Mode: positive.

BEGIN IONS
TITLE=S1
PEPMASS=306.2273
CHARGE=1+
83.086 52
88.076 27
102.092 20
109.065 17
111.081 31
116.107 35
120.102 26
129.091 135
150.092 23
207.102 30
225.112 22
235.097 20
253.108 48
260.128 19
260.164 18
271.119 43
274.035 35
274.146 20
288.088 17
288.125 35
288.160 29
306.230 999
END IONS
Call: By mass alone: 129.091 C7H13O2+, 120.102 C5H14NO2+, 116.107 C6H14NO+, 102.092 C5H12NO+, 88.076 C4H10NO+, 83.086 C6H11+. Retention 3.6 min.

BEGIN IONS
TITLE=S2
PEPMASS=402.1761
87.045 317 C4H7O2+
89.060 688 C4H9O2+
103.039 999 C4H7O3+
103.076 48 C5H11O2+
131.070 137 C6H11O3+
133.086 504 C6H13O3+
147.065 115 C6H11O4+
175.097 62 C8H15O4+
177.112 120 C8H17O4+
191.091 56 C8H15O5+
275.128 58 C16H19O4+
285.112 60 C17H17O4+
303.122 94 C17H19O5+ loss of CH9NO4
321.096 73 C16H17O7+ loss of C2H11NO2
321.133 93 C17H21O6+ loss of CH7NO3
331.117 74
339.107 46
349.090 62
349.127 134
367.100 86
367.139 135 C18H23O8+ loss of H2O + NH3
385.206 132
END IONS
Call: Best ion formula, uncertain: C18H28NO9+. (p = 0.60). Retention 3.6 min.

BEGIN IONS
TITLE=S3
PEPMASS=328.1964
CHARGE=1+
87.045 58 C4H7O2+
89.060 999 C4H9O2+
103.039 58 C4H7O3+
103.076 63 C5H11O2+
117.055 687 C5H9O3+
133.086 617 C6H13O3+
161.081 51 C7H13O4+
177.112 176 C8H17O4+
219.101 51
229.122 52
247.096 102
264.124 53
265.107 77
275.091 77
275.128 84
283.175 412 C12H27O7+ loss of CH3NO
292.119 53
293.102 150
293.138 75
310.128 95
311.114 96
311.173 142
END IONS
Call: [M+NH4]+ of C13H26O8; a weak lead is COC(=O)COCCOCCOCCOCCOCCO or something close to it. (p = 0.52). Retention 3.6 min.
Ranked candidates for C13H26O8 [M+NH4]+: COC(=O)COCCOCCOCCOCCOCCO: 0.24; none of these: 0.76

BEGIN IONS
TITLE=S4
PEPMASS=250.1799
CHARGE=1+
91.055 619 C7H7+
115.076 20
147.044 67
158.118 241 C8H16NO2+ loss of C7H8
204.101 36
232.061 20
232.096 95
232.131 39
250.180 999 C15H24NO2+ (precursor)
END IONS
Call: The ion is C15H24NO2+. A better scan would help confirm this. (p = 0.97). Retention 3.6 min.
Ranked candidates for C15H24NO2 [M]+: C[N+](C)(CCCCCC(=O)O)Cc1ccccc1 (in silico): 0.12; none of these: 0.88

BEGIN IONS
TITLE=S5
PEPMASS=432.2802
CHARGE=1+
87.045 76 C4H7O2+
89.060 999 C4H9O2+ (*CCOCCO)
99.045 91 C5H7O2+
131.071 30
133.086 675 C6H13O3+ (*CCOCCOCCO)
177.112 184 C8H17O4+ (*CCOCCOCCOCCO)
221.138 31
333.133 42
351.106 35
351.144 32
361.128 39
379.101 36
379.138 45
397.104 36
397.157 36
415.254 142 C18H39O10+ loss of NH3
END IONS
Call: [M+NH4]+ of C18H38O10, probably Nonaethylene glycol, OCCOCCOCCOCCOCCOCCOCCOCCOCCO. Likely class: Organooxygen compounds. (p = 0.85). Retention 3.6 min.
Ranked candidates for C18H38O10 [M+NH4]+: Nonaethylene glycol, OCCOCCOCCOCCOCCOCCOCCOCCOCCO: 0.85; none of these: 0.15

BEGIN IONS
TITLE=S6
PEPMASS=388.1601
87.045 62 C4H7O2+
89.060 999 C4H9O2+
133.086 716 C6H13O3+
177.112 178 C8H17O4+
243.102 39
261.112 51 C15H17O4+
283.175 33
289.107 77 C16H17O5+ loss of CH9NO4
289.143 36
307.117 95 C16H19O6+ loss of CH7NO3
317.101 53
317.138 35
325.128 47 C16H21O7+ loss of CH5NO2
327.202 31
335.112 103
335.149 53
353.122 121
353.160 37
371.132 41
371.227 245
END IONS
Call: Ion C17H26NO9+, likely [M+NH4]+ of C17H22O9; structure open. (p = 0.85). Retention 3.6 min.

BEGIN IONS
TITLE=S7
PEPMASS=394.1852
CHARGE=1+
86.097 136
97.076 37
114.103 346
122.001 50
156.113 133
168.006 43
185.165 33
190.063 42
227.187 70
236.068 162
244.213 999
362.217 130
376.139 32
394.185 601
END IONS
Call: By mass alone: 156.113 C7H14N3O+, 114.103 C5H12N3+, 86.097 C5H12N+. Retention 3.7 min.

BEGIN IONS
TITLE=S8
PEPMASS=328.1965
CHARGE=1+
87.045 97 C4H7O2+
89.060 453 C4H9O2+
103.076 94 C5H11O2+
117.055 999 C5H9O3+
133.086 281 C6H13O3+
161.081 98 C7H13O4+
177.113 91 C8H17O4+
210.076 108
229.086 84
229.122 90
247.096 166
247.133 89
265.108 138
275.092 153
275.128 131
283.175 119 C12H27O7+ loss of CH3NO
292.119 120
293.103 259
293.139 186
310.129 183
311.114 173
311.176 129
END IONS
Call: [M+NH4]+ of C13H26O8; a weak lead is COC(=O)COCCOCCOCCOCCOCCO or something close to it. (p = 0.52). Retention 3.7 min.
Ranked candidates for C13H26O8 [M+NH4]+: COC(=O)COCCOCCOCCOCCOCCO: 0.24; none of these: 0.76

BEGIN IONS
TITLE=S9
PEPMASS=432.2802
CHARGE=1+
87.045 57 C4H7O2+
89.060 999 C4H9O2+ (*CCOCCO)
133.086 706 C6H13O3+ (*CCOCCOCCO)
177.112 177 C8H17O4+ (*CCOCCOCCOCCO)
221.138 31
415.254 164 C18H39O10+ loss of NH3
END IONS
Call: [M+NH4]+ of C18H38O10, probably Nonaethylene glycol, OCCOCCOCCOCCOCCOCCOCCOCCOCCO. Likely class: Organooxygen compounds. (p = 0.88). Retention 3.7 min.
Ranked candidates for C18H38O10 [M+NH4]+: Nonaethylene glycol, OCCOCCOCCOCCOCCOCCOCCOCCOCCO: 0.88; none of these: 0.12

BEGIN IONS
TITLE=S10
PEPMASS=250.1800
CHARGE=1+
91.055 602 C7H7+
147.044 30
158.118 250 C8H16NO2+ loss of C7H8
204.101 30
232.096 79
232.131 26
250.180 999 C15H24NO2+ (precursor)
END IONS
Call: Ion C15H24NO2+, likely [M]+ of C15H24NO2; structure open. (p = 0.89). Retention 3.7 min.
Ranked candidates: C[N+](C)(CCCCCC(=O)O)Cc1ccccc1 as [M]+ (in silico): 0.21; 8-(benzylamino)octanoic acid, O=C(O)CCCCCCCNCc1ccccc1 as [M+H]+: 0.03; none of these: 0.76

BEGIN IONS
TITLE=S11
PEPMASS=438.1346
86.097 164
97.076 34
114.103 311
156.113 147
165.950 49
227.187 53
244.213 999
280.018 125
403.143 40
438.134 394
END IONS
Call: By mass alone: 156.113 C7H14N3O+, 114.103 C5H12N3+, 86.097 C5H12N+. Often a marker: 86.097 (leucine or isoleucine immonium); isomers are possible. Retention 3.8 min.

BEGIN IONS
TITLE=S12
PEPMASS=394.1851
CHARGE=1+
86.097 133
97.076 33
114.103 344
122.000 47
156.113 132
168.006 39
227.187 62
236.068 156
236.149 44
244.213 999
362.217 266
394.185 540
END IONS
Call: By mass alone: 156.113 C7H14N3O+, 114.103 C5H12N3+, 86.097 C5H12N+. Retention 3.8 min.

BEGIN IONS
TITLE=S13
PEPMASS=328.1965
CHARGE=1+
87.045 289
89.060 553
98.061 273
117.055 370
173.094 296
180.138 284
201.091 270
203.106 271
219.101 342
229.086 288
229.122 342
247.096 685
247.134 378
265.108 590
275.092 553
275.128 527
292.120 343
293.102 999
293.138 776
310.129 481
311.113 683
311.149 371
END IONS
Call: The ion is C13H30NO8+. Some main peaks are unassigned, so the spectrum may be mixed. Retention 3.8 min.

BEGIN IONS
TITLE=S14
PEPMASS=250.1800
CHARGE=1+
91.055 799 C7H7+
115.076 78 C6H11O2+
136.112 88 C9H14N+
142.123 26
147.044 50
158.117 159 C8H16NO2+ loss of C7H8
204.101 70
232.096 65
232.132 44
250.180 999 C15H24NO2+ (precursor)
END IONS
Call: Ion C15H24NO2+, likely [M]+ of C15H24NO2; structure open. (p = 0.72). Retention 3.8 min.
Ranked candidates for C15H24NO2 [M]+: COC(=O)CCCC[N+](C)(C)Cc1ccccc1 (in silico): 0.08; C[N+](C)(CCCCCC(=O)O)Cc1ccccc1 (in silico): 0.03; benzyl-dimethyl-(3-propanoyloxypropyl)azanium, CCC(=O)OCCC[N+](C)(C)Cc1ccccc1: 0.03; none of these: 0.86

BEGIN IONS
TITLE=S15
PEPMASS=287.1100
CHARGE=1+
93.070 30 C7H9+
97.065 23 C6H9O+
99.044 25 C5H7O2+
107.086 26 C8H11+
109.065 32 C7H9O+
119.086 29 C9H11+
123.080 26 C8H11O+
133.101 25 C10H13+
135.081 34 C9H11O+
145.101 25 C11H13+
149.096 30 C10H13O+
163.075 31 C10H11O2+
177.091 43
181.086 27 C10H13O3+
195.102 26 C11H15O3+ loss of H5NaO4
205.086 39
205.122 30
215.089 267 C8H16NaO5+ loss of C3H4O2
223.097 34
233.118 24
269.127 51
287.110 999 C11H20NaO7+ (precursor)
END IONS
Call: Best ion formula, uncertain: C11H20NaO7+. Another ion of the same compound would help confirm this. (p = 0.70). Retention 4.0 min.

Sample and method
Source given for the study: environmental samples
Instrument: Q Exactive
Preparation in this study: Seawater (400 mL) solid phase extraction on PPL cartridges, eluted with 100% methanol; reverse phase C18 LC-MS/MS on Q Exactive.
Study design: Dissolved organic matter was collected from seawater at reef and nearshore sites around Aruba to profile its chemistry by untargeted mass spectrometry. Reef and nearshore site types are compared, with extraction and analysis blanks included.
Material: seawater dissolved organic matter
Method: C18 reverse phase, Q Exactive
Depth (m): 11
Extract: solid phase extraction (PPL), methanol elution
Setting: nearshore
Project: DOM samples from Aruba 2019
MassIVE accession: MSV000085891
